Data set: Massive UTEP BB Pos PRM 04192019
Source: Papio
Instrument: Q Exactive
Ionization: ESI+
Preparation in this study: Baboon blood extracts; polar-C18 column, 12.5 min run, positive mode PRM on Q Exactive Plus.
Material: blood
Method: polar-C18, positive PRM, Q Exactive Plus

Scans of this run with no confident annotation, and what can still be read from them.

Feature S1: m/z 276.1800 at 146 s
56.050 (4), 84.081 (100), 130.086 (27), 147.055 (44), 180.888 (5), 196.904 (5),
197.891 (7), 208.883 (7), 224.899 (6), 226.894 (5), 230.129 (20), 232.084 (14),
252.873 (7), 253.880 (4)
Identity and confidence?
Reads as inorganic or metal-containing ion. A better scan would help confirm this.

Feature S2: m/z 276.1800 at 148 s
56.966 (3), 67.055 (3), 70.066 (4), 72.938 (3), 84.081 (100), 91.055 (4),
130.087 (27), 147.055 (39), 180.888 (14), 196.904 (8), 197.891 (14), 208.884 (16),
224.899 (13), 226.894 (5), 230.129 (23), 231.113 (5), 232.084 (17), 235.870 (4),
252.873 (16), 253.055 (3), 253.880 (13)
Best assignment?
Reads as inorganic or metal-containing ion. A better scan would help confirm this.

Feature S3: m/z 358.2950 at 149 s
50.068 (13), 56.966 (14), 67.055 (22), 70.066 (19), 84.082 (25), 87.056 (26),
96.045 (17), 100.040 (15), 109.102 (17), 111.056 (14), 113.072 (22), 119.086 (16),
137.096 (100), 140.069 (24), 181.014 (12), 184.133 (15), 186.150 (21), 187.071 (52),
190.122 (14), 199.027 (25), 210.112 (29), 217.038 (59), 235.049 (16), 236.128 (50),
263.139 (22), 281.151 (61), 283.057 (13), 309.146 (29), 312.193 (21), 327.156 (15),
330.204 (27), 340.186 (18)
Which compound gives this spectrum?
Fragment formulas: 186.150 C10H20NO2+, 137.096 C9H13O+, 84.082 C5H10N+, 67.055 C5H7+. Best ion formula, uncertain: C20H40NO4+.

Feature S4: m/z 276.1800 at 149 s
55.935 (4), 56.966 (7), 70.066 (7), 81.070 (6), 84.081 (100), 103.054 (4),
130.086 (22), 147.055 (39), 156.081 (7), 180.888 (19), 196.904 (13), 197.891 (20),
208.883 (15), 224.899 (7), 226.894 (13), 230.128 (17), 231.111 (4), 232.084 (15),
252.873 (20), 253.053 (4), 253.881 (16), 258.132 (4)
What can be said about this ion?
Reads as inorganic or metal-containing ion. A better scan would help confirm this.

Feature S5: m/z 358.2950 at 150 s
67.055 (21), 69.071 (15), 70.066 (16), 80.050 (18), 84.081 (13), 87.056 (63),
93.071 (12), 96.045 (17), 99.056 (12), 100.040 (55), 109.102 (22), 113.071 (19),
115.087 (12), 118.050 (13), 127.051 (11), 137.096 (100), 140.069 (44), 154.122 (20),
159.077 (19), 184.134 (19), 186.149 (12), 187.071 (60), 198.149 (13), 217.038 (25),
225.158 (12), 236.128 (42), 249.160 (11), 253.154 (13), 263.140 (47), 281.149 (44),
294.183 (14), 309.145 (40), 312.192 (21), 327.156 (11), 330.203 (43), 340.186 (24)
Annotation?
Best ion formula, uncertain: C20H40NO4+.

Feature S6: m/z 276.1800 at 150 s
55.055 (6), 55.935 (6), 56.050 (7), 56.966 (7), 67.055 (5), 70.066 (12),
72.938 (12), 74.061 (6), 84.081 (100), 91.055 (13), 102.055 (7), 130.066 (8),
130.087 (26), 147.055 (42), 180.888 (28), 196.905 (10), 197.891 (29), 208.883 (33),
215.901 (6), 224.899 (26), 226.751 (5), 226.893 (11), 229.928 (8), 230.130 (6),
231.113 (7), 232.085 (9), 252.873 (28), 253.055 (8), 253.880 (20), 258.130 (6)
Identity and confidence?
Reads as inorganic or metal-containing ion. A better scan would help confirm this.

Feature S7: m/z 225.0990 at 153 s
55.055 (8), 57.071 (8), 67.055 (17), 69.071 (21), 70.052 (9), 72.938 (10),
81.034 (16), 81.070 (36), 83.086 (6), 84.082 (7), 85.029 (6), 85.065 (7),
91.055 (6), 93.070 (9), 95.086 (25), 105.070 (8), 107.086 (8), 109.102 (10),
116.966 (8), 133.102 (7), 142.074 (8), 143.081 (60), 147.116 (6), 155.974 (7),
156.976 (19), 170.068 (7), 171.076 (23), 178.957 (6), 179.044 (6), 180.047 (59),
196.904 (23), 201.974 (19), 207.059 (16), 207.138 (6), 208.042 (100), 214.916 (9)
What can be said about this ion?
Small ions: 109.102 C8H13+, 107.086 C8H11+, 105.070 C8H9+, 95.086 C7H11+, 93.070 C7H9+, 81.070 C6H9+, 69.071 C5H9+, 67.055 C5H7+. No formula scored well. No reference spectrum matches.

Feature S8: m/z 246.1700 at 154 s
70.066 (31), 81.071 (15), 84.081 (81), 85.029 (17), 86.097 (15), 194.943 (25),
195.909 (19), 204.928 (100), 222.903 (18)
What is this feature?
Main product ions: 85.029 C4H5O2+, 84.081 C5H10N+, 81.071 C6H9+, 70.066 C4H8N+. Best ion formula, uncertain: C12H24NO4+.

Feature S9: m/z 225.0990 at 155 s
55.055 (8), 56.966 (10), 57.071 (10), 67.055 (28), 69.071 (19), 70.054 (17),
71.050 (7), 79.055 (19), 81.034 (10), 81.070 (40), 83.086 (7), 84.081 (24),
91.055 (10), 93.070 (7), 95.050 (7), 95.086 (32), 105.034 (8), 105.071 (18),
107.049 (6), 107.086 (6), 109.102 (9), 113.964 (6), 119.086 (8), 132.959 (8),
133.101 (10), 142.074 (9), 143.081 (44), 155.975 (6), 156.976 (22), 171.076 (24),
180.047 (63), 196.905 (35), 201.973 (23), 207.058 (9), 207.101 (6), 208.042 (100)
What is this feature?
Mass differences fit C2H8NO4P to 84.081. Small ions: 105.071 C8H9+, 95.086 C7H11+, 91.055 C7H7+, 84.081 C5H10N+, 81.070 C6H9+, 79.055 C6H7+, 69.071 C5H9+, 67.055 C5H7+. Possible markers: 84.081 (lysine or pipecolate immonium). No formula scored well. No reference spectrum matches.

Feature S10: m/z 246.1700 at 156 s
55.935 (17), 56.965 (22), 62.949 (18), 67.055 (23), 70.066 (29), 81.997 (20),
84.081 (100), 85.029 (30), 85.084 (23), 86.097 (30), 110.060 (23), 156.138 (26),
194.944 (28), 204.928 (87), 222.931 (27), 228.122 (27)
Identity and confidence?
Main product ions: 156.138 C9H18NO+, 86.097 C5H12N+, 85.029 C4H5O2+, 84.081 C5H10N+, 70.066 C4H8N+, 67.055 C5H7+. Best ion formula, uncertain: C12H24NO4+.

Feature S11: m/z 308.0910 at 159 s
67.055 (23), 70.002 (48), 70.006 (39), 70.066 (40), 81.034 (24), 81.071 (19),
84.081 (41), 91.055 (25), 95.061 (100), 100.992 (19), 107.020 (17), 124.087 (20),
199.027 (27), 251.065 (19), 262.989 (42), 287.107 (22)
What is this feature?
Small ions: 95.061 C5H7N2+, 91.055 C7H7+, 84.081 C5H10N+, 81.071 C6H9+, 70.066 C4H8N+, 67.055 C5H7+. Possible markers: 91.055 (benzyl or tropylium), 84.081 (lysine or pipecolate immonium), 70.066 (proline immonium). No formula scored well. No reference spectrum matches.

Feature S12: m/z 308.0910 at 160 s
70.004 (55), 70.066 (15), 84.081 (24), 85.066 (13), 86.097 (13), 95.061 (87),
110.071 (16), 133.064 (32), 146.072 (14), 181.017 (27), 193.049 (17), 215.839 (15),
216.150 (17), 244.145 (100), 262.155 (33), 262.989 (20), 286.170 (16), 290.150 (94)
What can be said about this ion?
Small ions: 95.061 C5H7N2+, 86.097 C5H12N+, 85.066 C5H9O+, 84.081 C5H10N+, 70.066 C4H8N+. Possible markers: 84.081 (lysine or pipecolate immonium), 70.066 (proline immonium). No formula scored well. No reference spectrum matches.

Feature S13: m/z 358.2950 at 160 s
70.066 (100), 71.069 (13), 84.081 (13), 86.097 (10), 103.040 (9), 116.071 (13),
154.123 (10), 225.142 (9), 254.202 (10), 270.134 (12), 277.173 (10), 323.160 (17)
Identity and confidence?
Best ion formula, uncertain: C20H40NO4+.

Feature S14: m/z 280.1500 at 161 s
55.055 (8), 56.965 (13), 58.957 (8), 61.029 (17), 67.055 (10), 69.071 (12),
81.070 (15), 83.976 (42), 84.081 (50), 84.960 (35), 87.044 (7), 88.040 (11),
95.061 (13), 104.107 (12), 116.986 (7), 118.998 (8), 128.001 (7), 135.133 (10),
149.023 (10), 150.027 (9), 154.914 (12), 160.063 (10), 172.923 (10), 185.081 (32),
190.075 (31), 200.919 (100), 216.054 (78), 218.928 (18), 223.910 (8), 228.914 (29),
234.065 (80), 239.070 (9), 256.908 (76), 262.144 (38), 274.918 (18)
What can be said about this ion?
Reads as inorganic or metal-containing ion. A better scan would help confirm this.

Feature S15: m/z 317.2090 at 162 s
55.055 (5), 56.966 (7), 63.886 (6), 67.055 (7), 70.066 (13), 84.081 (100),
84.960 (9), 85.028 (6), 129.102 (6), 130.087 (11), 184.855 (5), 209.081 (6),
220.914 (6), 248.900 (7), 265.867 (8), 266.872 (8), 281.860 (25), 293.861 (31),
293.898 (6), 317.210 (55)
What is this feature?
C15H29N2O5+; most likely C15H28N2O5 as [M+H]+. No structure assigned. Likely class: Carboxylic acids and derivatives. A better scan would help confirm this.
Structure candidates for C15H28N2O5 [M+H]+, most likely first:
  9-[[(5S)-5-amino-5-carboxypentyl]amino]-9-oxononanoic acid, NC(CCCCNC(=O)CCCCCCCC(=O)O)C(=O)O (28%)
  9-[[(1S)-5-amino-1-carboxypentyl]amino]-9-oxononanoic acid, NCCCCC(NC(=O)CCCCCCCC(=O)O)C(=O)O (in silico) (10%)
  none of these (62%)

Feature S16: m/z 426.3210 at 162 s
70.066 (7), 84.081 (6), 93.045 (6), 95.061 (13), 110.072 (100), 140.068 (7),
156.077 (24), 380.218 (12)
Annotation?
[M+NH4]+ of C24H40O5; best candidate, uncertain: cholic acid, CC(CCC(=O)O)C1CCC2C3C(O)CC4CC(O)CCC4(C)C3CC(O)C12C. A better scan would help confirm this.
Structure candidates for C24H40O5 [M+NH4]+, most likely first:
  cholic acid, CC(CCC(=O)O)C1CCC2C3C(O)CC4CC(O)CCC4(C)C3CC(O)C12C (60%)
  none of these (40%)
